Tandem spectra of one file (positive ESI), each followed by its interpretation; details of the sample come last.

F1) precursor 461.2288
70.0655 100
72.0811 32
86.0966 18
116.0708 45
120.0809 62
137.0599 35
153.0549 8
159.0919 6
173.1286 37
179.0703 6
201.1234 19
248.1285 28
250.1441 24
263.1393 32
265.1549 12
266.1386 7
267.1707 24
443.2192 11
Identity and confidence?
Ion formula probably C24H33N2O7+. RT 167 s.
Peak formulas, by exact mass: 443.2192 = C24H31N2O6+ (loss of H2O); 267.1707 = C14H23N2O3+; 266.1386 = C14H20NO4+; 265.1549 = C14H21N2O3+; 263.1393 = C14H19N2O3+; 250.1441 = C14H20NO3+; 248.1285 = C14H18NO3+; 201.1234 = C9H17N2O3+; 179.0703 = C10H11O3+; 173.1286 = C8H17N2O2+; 159.0919 = C10H11N2+; 153.0549 = C8H9O3+; 137.0599 = C8H9O2+; 120.0809 = C8H10N+; 116.0708 = C5H10NO2+; 86.0966 = C5H12N+; 72.0811 = C4H10N+; 70.0655 = C4H8N+

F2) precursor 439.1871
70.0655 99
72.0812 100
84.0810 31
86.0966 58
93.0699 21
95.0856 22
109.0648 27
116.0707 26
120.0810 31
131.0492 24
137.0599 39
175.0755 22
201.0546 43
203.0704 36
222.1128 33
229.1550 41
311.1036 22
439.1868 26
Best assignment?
C24H27N2O6+; most likely C24H26N2O6 as [M+H]+. No structure assigned. This scan alone may not settle the call. RT 168 s.
Peak formulas, by exact mass: 439.1868 = precursor; 311.1036 = C17H15N2O4+; 222.1128 = C12H16NO3+; 203.0704 = C12H11O3+; 201.0546 = C12H9O3+; 175.0755 = C11H11O2+; 137.0599 = C8H9O2+; 131.0492 = C9H7O+; 120.0810 = C8H10N+; 116.0707 = C5H10NO2+; 109.0648 = C7H9O+; 95.0856 = C7H11+; 93.0699 = C7H9+; 86.0966 = C5H12N+; 84.0810 = C5H10N+; 72.0812 = C4H10N+; 70.0655 = C4H8N+

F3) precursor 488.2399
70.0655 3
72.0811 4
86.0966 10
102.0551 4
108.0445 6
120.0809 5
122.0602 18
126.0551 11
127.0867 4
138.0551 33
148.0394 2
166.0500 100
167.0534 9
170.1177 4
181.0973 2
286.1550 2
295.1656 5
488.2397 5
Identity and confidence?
Candidate ion formulas, none certain: C25H34N3O7+, score 0.53. The first would be C25H33N3O7 as [M+H]+. Under C25H34N3O7+: fragment formulas: 295.1656 C15H23N2O4+, 170.1177 C9H16NO2+, 166.0500 C8H8NO3+, 138.0551 C7H8NO2+, 127.0867 C6H11N2O+, 126.0551 C6H8NO2+, 122.0602 C7H8NO+, 120.0809 C8H10N+, 108.0445 C6H6NO+, 102.0551 C4H8NO2+, 86.0966 C5H12N+, 72.0811 C4H10N+. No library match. RT 168 s.

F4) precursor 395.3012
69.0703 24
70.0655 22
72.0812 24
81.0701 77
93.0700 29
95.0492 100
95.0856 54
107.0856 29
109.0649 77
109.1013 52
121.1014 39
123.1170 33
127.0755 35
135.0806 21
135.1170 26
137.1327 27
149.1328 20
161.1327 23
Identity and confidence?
Small ions: 161.1327 C12H17+, 149.1328 C11H17+, 137.1327 C10H17+, 135.1170 C10H15+, 135.0806 C9H11O+, 127.0755 C7H11O2+, 123.1170 C9H15+, 109.1013 C8H13+, 109.0649 C7H9O+, 107.0856 C8H11+, 95.0856 C7H11+, 95.0492 C6H7O+, 93.0700 C7H9+, 81.0701 C6H9+, 72.0812 C4H10N+, 70.0655 C4H8N+, 69.0703 C5H9+. Often a marker: 70.0655 (proline immonium); isomers are possible. No confident formula. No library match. RT 169 s.

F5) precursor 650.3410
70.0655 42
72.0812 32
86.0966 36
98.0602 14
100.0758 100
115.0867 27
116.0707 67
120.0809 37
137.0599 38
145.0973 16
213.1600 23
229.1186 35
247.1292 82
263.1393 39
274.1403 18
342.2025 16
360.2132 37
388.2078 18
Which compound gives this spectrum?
C31H48N5O10+; most likely C31H47N5O10 as [M+H]+. No structure assigned. RT 170 s.
Peak formulas, by exact mass: 388.2078 = C17H30N3O7+; 360.2132 = C16H30N3O6+; 342.2025 = C16H28N3O5+; 274.1403 = C11H20N3O5+; 263.1393 = C14H19N2O3+; 247.1292 = C10H19N2O5+; 229.1186 = C10H17N2O4+; 213.1600 = C11H21N2O2+; 145.0973 = C6H13N2O2+; 137.0599 = C8H9O2+; 120.0809 = C8H10N+; 116.0707 = C5H10NO2+; 115.0867 = C5H11N2O+; 100.0758 = C5H10NO+; 98.0602 = C5H8NO+; 86.0966 = C5H12N+; 72.0812 = C4H10N+; 70.0655 = C4H8N+

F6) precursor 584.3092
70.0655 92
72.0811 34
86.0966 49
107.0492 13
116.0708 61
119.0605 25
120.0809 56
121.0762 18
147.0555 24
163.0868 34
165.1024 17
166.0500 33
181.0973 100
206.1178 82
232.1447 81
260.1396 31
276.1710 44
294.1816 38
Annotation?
Small ions: 165.1024 C9H13N2O+, 121.0762 C7H9N2+, 120.0809 C8H10N+, 119.0605 C7H7N2+, 116.0708 C5H10NO2+, 107.0492 C7H7O+, 86.0966 C5H12N+, 72.0811 C4H10N+, 70.0655 C4H8N+. Often a marker: 120.0809 (phenylalanine immonium), 86.0966 (leucine or isoleucine immonium), 70.0655 (proline immonium); isomers are possible. No confident formula. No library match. RT 170 s.

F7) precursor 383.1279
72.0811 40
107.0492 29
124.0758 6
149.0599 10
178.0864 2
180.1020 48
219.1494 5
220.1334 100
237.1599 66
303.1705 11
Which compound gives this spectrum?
Precursor loses SO3 to 303.1705. Small ions: 124.0758 C7H10NO+, 107.0492 C7H7O+, 72.0811 C4H10N+. Candidate ion formulas, none certain: C17H23N2O6S+, score 0.40. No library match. RT 171 s.

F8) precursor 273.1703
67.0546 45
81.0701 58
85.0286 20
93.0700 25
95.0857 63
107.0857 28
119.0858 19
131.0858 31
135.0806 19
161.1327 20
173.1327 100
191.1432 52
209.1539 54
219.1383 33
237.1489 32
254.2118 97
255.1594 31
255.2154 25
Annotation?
C14H25O5+; most likely C14H24O5 as [M+H]+. No structure assigned. RT 171 s.
Peak formulas, by exact mass: 255.1594 = C14H23O4+ (loss of H2O); 237.1489 = C14H21O3+ (loss of 2 H2O); 219.1383 = C14H19O2+ (loss of 3 H2O); 209.1539 = C13H21O2+ (loss of CH2O2 + H2O); 191.1432 = C13H19O+ (loss of CH6O4); 173.1327 = C13H17+; 161.1327 = C12H17+; 135.0806 = C9H11O+; 131.0858 = C10H11+; 119.0858 = C9H11+; 107.0857 = C8H11+; 95.0857 = C7H11+; 93.0700 = C7H9+; 85.0286 = C4H5O2+; 81.0701 = C6H9+; 67.0546 = C5H7+

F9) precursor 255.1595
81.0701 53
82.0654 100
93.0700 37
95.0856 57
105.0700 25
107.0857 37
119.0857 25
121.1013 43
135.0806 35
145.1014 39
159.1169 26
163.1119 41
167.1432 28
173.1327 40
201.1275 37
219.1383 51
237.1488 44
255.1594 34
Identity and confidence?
The ion is C14H23O4+. RT 171 s.
Peak formulas, by exact mass: 255.1594 = precursor; 237.1488 = C14H21O3+ (loss of H2O); 219.1383 = C14H19O2+ (loss of 2 H2O); 201.1275 = C14H17O+ (loss of 3 H2O); 173.1327 = C13H17+ (loss of CH6O4); 167.1432 = C11H19O+ (loss of C3H4O3); 163.1119 = C11H15O+ (loss of C3H8O3); 159.1169 = C12H15+ (loss of C2H8O4); 145.1014 = C11H13+; 135.0806 = C9H11O+; 119.0857 = C9H11+; 107.0857 = C8H11+; 105.0700 = C8H9+; 95.0856 = C7H11+; 93.0700 = C7H9+; 81.0701 = C6H9+

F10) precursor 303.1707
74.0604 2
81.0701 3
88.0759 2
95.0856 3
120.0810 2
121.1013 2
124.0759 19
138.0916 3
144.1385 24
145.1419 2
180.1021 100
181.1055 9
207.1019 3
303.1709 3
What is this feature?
Ion formula probably C17H23N2O3+. RT 172 s.
Peak formulas, by exact mass: 303.1709 = precursor; 180.1021 = C10H14NO2+; 144.1385 = C8H18NO+; 124.0759 = C7H10NO+

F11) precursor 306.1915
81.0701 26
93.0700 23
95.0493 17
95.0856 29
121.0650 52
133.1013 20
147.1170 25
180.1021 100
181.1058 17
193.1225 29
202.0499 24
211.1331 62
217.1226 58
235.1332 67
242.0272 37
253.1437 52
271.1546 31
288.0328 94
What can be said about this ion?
C14H28NO6+; most likely C14H24O6 as [M+NH4]+. No structure assigned. RT 173 s.
Peak formulas, by exact mass: 271.1546 = C14H23O5+ (loss of H2O + NH3); 253.1437 = C14H21O4+ (loss of 2 H2O + NH3); 235.1332 = C14H19O3+ (loss of H9NO3); 217.1226 = C14H17O2+ (loss of H11NO4); 211.1331 = C12H19O3+ (loss of C2H9NO3); 193.1225 = C12H17O2+; 147.1170 = C11H15+; 133.1013 = C10H13+; 121.0650 = C8H9O+; 95.0856 = C7H11+; 95.0493 = C6H7O+; 93.0700 = C7H9+; 81.0701 = C6H9+
Ranked candidates for C14H24O6 [M+NH4]+: 3,10-dihydroxy-4,9-dimethyldodec-6-enedioic acid, CC(CC=CCC(C)C(O)CC(=O)O)C(O)CC(=O)O (0.28); other (0.72)

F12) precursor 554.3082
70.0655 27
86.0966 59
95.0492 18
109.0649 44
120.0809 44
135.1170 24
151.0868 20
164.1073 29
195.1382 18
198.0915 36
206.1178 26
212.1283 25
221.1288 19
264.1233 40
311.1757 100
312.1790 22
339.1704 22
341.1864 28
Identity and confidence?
Small ions: 164.1073 C10H14NO+, 151.0868 C8H11N2O+, 135.1170 C10H15+, 120.0809 C8H10N+, 109.0649 C7H9O+, 95.0492 C6H7O+, 86.0966 C5H12N+, 70.0655 C4H8N+. Often a marker: 120.0809 (phenylalanine immonium), 86.0966 (leucine or isoleucine immonium), 70.0655 (proline immonium); isomers are possible. No confident formula. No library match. RT 173 s.

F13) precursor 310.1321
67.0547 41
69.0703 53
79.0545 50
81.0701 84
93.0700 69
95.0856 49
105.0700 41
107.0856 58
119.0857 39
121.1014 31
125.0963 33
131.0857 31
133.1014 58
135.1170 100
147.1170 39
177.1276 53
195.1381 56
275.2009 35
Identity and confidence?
Ion formula probably C15H21ClN3O2+. The call may need more than this one scan. RT 173 s.
Peak formulas, by exact mass: 195.1381 = C12H19O2+; 177.1276 = C12H17O+; 147.1170 = C11H15+; 135.1170 = C10H15+; 133.1014 = C10H13+; 131.0857 = C10H11+; 125.0963 = C8H13O+; 119.0857 = C9H11+; 107.0856 = C8H11+; 105.0700 = C8H9+; 95.0856 = C7H11+; 93.0700 = C7H9+; 81.0701 = C6H9+; 79.0545 = C6H7+; 69.0703 = C5H9+; 67.0547 = C5H7+
Ranked candidates for C15H20ClN3O2 [M+H]+: Zacopride, COc1cc(N)c(Cl)cc1C(=O)NC1CN2CCC1CC2 (0.54); other (0.46)

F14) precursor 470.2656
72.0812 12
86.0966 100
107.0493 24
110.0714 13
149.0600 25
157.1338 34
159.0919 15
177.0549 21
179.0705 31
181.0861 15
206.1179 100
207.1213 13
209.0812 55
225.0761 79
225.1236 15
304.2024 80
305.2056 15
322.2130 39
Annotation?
Ion formula probably C26H36N3O5+. This ion alone may not settle the call. RT 173 s.
Peak formulas, by exact mass: 322.2130 = C17H28N3O3+; 304.2024 = C17H26N3O2+; 225.1236 = C11H17N2O3+; 225.0761 = C11H13O5+; 209.0812 = C11H13O4+; 206.1179 = C12H16NO2+; 181.0861 = C10H13O3+; 179.0705 = C10H11O3+; 177.0549 = C10H9O3+; 159.0919 = C10H11N2+; 157.1338 = C8H17N2O+; 149.0600 = C9H9O2+; 110.0714 = C5H8N3+; 107.0493 = C7H7O+; 86.0966 = C5H12N+; 72.0812 = C4H10N+

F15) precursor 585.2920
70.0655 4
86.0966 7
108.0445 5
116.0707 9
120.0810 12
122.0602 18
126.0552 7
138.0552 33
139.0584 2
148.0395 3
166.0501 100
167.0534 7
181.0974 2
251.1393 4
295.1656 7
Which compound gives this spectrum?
Ion formula probably C30H41N4O8+. This ion alone may not settle the call. RT 174 s.
Peak formulas, by exact mass: 295.1656 = C15H23N2O4+; 166.0501 = C8H8NO3+; 138.0552 = C7H8NO2+; 126.0552 = C6H8NO2+; 122.0602 = C7H8NO+; 120.0810 = C8H10N+; 116.0707 = C5H10NO2+; 108.0445 = C6H6NO+; 86.0966 = C5H12N+; 70.0655 = C4H8N+

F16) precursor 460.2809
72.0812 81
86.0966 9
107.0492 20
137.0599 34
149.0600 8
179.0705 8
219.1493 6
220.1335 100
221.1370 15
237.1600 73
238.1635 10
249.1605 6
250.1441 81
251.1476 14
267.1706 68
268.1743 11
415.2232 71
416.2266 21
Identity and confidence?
Ion formula probably C25H38N3O5+. This ion alone may not settle the call. RT 175 s.
Peak formulas, by exact mass: 415.2232 = C23H31N2O5+ (loss of C2H7N); 267.1706 = C14H23N2O3+; 250.1441 = C14H20NO3+; 249.1605 = C14H21N2O2+; 237.1600 = C13H21N2O2+; 220.1335 = C13H18NO2+; 219.1493 = C13H19N2O+; 179.0705 = C10H11O3+; 149.0600 = C9H9O2+; 137.0599 = C8H9O2+; 107.0492 = C7H7O+; 86.0966 = C5H12N+; 72.0812 = C4H10N+

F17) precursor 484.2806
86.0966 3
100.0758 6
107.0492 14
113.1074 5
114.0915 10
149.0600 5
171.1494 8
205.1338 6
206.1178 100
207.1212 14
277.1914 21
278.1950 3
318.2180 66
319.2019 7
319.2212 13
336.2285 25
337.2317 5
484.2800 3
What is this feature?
[M+H]+ of C27H37N3O5; best candidate, uncertain: CC(=O)NCCCCN(CCCNC(=O)CCc1ccc(O)cc1)C(=O)CCc1ccc(O)cc1. Likely class: Phenols. RT 176 s.
Peak formulas, by exact mass: 484.2800 = precursor; 336.2285 = C18H30N3O3+; 319.2019 = C18H27N2O3+; 318.2180 = C18H28N3O2+; 277.1914 = C16H25N2O2+; 206.1178 = C12H16NO2+; 205.1338 = C12H17N2O+; 171.1494 = C9H19N2O+; 149.0600 = C9H9O2+; 114.0915 = C6H12NO+; 113.1074 = C6H13N2+; 107.0492 = C7H7O+; 100.0758 = C5H10NO+
Ranked candidates for C27H37N3O5 [M+H]+: CC(=O)NCCCCN(CCCNC(=O)CCc1ccc(O)cc1)C(=O)CCc1ccc(O)cc1 (0.66); other (0.34)

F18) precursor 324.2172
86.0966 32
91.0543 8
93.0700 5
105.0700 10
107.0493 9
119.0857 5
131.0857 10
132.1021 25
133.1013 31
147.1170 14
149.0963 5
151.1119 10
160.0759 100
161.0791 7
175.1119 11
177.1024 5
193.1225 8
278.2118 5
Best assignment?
[M+H]+ of C18H29NO4; probably JA-L-Ile, CCC=CCC1C(=O)CCC1CC(=O)NC(C(=O)O)C(C)CC or a near isomer. Likely class: Carboxylic acids and derivatives. RT 176 s.
Peak formulas, by exact mass: 278.2118 = C17H28NO2+ (loss of CH2O2); 193.1225 = C12H17O2+; 175.1119 = C12H15O+; 160.0759 = C10H10NO+; 151.1119 = C10H15O+; 149.0963 = C10H13O+; 147.1170 = C11H15+; 133.1013 = C10H13+; 132.1021 = C6H14NO2+; 131.0857 = C10H11+; 119.0857 = C9H11+; 107.0493 = C7H7O+; 105.0700 = C8H9+; 93.0700 = C7H9+; 91.0543 = C7H7+; 86.0966 = C5H12N+
Ranked candidates for C18H29NO4 [M+H]+: JA-L-Ile, CCC=CCC1C(=O)CCC1CC(=O)NC(C(=O)O)C(C)CC (0.44); CCC=CCC1C(=O)CCC1CC(=O)NC(CC(C)C)C(=O)O (0.19); other (0.37)

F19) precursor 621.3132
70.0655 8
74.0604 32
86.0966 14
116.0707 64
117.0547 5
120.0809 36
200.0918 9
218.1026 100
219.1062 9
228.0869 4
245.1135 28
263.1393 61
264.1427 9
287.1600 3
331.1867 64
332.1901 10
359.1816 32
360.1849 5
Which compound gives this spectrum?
C30H45N4O10+; most likely C30H44N4O10 as [M+H]+. No structure assigned. RT 176 s.
Peak formulas, by exact mass: 359.1816 = C16H27N2O7+; 331.1867 = C15H27N2O6+; 263.1393 = C14H19N2O3+; 245.1135 = C10H17N2O5+; 218.1026 = C9H16NO5+; 200.0918 = C9H14NO4+; 120.0809 = C8H10N+; 117.0547 = C5H9O3+; 116.0707 = C5H10NO2+; 86.0966 = C5H12N+; 74.0604 = C3H8NO+; 70.0655 = C4H8N+

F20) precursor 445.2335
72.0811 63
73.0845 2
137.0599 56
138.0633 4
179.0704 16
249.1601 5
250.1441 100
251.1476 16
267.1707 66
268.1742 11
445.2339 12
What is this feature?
[M+H]+ of C24H32N2O6; best candidate, uncertain: JBIR-94, COc1cc(CCC(=O)NCCCCNC(=O)CCc2ccc(O)c(OC)c2)ccc1O. RT 177 s.
Peak formulas, by exact mass: 445.2339 = precursor; 267.1707 = C14H23N2O3+; 250.1441 = C14H20NO3+; 249.1601 = C14H21N2O2+; 179.0704 = C10H11O3+; 137.0599 = C8H9O2+; 72.0811 = C4H10N+
Ranked candidates for C24H32N2O6 [M+H]+: JBIR-94, COc1cc(CCC(=O)NCCCCNC(=O)CCc2ccc(O)c(OC)c2)ccc1O (0.70); other (0.30)

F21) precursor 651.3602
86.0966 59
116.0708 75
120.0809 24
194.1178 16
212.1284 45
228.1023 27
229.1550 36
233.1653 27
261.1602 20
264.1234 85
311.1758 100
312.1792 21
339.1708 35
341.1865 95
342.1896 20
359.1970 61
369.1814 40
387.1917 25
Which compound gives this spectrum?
Ion formula probably C32H51N4O10+. RT 177 s.
Peak formulas, by exact mass: 387.1917 = C21H27N2O5+; 369.1814 = C21H25N2O4+; 359.1970 = C20H27N2O4+; 341.1865 = C20H25N2O3+; 339.1708 = C20H23N2O3+; 311.1758 = C19H23N2O2+; 264.1234 = C14H18NO4+; 261.1602 = C15H21N2O2+; 233.1653 = C14H21N2O+; 229.1550 = C11H21N2O3+; 228.1023 = C14H14NO2+; 212.1284 = C11H18NO3+; 194.1178 = C11H16NO2+; 120.0809 = C8H10N+; 116.0708 = C5H10NO2+; 86.0966 = C5H12N+

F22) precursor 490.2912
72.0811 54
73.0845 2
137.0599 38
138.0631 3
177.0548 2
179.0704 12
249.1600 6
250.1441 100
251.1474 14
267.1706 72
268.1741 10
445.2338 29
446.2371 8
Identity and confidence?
Ion formula probably C26H40N3O6+. RT 177 s.
Peak formulas, by exact mass: 445.2338 = C24H33N2O6+ (loss of C2H7N); 267.1706 = C14H23N2O3+; 250.1441 = C14H20NO3+; 249.1600 = C14H21N2O2+; 179.0704 = C10H11O3+; 137.0599 = C8H9O2+; 72.0811 = C4H10N+

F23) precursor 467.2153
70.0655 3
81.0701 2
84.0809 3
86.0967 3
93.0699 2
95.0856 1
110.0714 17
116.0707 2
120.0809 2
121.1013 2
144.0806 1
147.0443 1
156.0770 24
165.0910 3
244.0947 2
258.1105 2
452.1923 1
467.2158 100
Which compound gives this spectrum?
The ion is C24H32N2NaO6+. This ion alone may not settle the call. RT 177 s.

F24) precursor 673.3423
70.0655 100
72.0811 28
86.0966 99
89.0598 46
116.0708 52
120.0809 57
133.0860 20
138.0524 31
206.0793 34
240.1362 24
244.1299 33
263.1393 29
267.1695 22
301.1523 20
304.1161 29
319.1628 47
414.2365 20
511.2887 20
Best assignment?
Ion formula probably C32H50N4NaO10+. RT 178 s.
Peak formulas, by exact mass: 414.2365 = C21H33N3NaO4+; 319.1628 = C15H24N2NaO4+; 304.1161 = C14H19NNaO5+; 301.1523 = C15H22N2NaO3+; 263.1393 = C14H19N2O3+; 244.1299 = C10H18N3O4+; 240.1362 = C14H19NNaO+; 206.0793 = C9H13NNaO3+; 138.0524 = C5H9NNaO2+; 133.0860 = C6H13O3+; 120.0809 = C8H10N+; 116.0708 = C5H10NO2+; 89.0598 = C4H9O2+; 86.0966 = C5H12N+; 72.0811 = C4H10N+; 70.0655 = C4H8N+

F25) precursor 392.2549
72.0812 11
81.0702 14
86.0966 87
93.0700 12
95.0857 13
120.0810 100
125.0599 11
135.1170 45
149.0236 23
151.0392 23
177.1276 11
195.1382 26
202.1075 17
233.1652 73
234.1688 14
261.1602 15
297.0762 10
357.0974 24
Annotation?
Tentatively Phe-Leu-Ile, CCC(C)C(NC(=O)C(CC(C)C)NC(=O)C(N)Cc1ccccc1)C(=O)O or a related isomer (C21H33N3O4, [M+H]+). RT 178 s.
Peak formulas, by exact mass: 261.1602 = C15H21N2O2+; 233.1652 = C14H21N2O+; 202.1075 = C9H16NO4+; 195.1382 = C12H19O2+; 177.1276 = C12H17O+; 151.0392 = C8H7O3+; 149.0236 = C8H5O3+; 135.1170 = C10H15+; 125.0599 = C7H9O2+; 120.0810 = C8H10N+; 95.0857 = C7H11+; 93.0700 = C7H9+; 86.0966 = C5H12N+; 81.0702 = C6H9+; 72.0812 = C4H10N+
Ranked candidates for C21H33N3O4 [M+H]+: Leu-Phe-Leu, CC(C)CC(N)C(=O)NC(Cc1ccccc1)C(=O)NC(CC(C)C)C(=O)O (0.06); Phe-Ile-Leu, CCC(C)C(NC(=O)C(N)Cc1ccccc1)C(=O)NC(CC(C)C)C(=O)O (0.03); Leu-Phe-Ile, CCC(C)C(NC(=O)C(Cc1ccccc1)NC(=O)C(N)CC(C)C)C(=O)O (0.03); Phe-Ile-Ile, CCC(C)C(NC(=O)C(NC(=O)C(N)Cc1ccccc1)C(C)CC)C(=O)O (0.03); Phe-Leu-Ile, CCC(C)C(NC(=O)C(CC(C)C)NC(=O)C(N)Cc1ccccc1)C(=O)O (0.03); other (0.82)

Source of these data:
Organism: Mus musculus
Instrument: Q Exactive
Method: C18 positive mode DDA Q Exactive
Material: feces
Study: Maternal Infant Mouse Antibiotics
